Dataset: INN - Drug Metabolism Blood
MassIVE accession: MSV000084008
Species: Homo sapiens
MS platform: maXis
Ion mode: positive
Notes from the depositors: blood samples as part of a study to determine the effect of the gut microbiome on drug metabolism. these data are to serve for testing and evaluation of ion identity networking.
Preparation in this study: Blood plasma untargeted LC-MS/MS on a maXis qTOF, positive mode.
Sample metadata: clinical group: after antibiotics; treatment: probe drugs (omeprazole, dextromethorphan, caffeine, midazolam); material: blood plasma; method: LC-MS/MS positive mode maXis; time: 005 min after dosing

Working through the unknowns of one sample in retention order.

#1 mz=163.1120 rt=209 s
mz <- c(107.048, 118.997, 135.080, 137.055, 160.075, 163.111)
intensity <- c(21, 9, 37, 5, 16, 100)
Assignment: Ion C11H15O+, likely [M+H]+ of C11H14O; structure open.
Candidates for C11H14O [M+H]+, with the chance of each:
- 7% 1-ethoxy-3-prop-1-en-2-ylbenzene, C=C(C)c1cccc(OCC)c1
- 6% 4-(2-methylbut-3-enyl)phenol, C=CC(C)Cc1ccc(O)cc1
- 3% 1-ethoxy-4-prop-2-enylbenzene, C=CCc1ccc(OCC)cc1
- 3% CCc1cc2c(cc1O)CCC2 (in silico)
- 81% something else
Fragment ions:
- m/z 163.111 C11H15O+ precursor
- m/z 135.080 C9H11O+ (C2H4 lost)
- m/z 107.048 C7H7O+ (C4H8 lost)

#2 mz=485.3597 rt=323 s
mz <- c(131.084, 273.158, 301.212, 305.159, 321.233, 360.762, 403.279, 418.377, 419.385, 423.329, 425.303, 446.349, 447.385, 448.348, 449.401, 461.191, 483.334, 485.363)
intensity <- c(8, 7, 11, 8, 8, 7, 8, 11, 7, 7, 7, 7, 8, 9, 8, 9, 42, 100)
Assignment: Tentative composition C29H50NaO4+. Another ion of the same compound would help confirm this.

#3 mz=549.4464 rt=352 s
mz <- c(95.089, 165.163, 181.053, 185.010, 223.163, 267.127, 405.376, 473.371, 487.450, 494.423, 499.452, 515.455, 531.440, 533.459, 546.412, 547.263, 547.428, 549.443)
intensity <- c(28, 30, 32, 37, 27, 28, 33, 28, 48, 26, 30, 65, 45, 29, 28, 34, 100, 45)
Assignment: Precursor loses H2S to 515.455. Formula: undetermined. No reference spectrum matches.
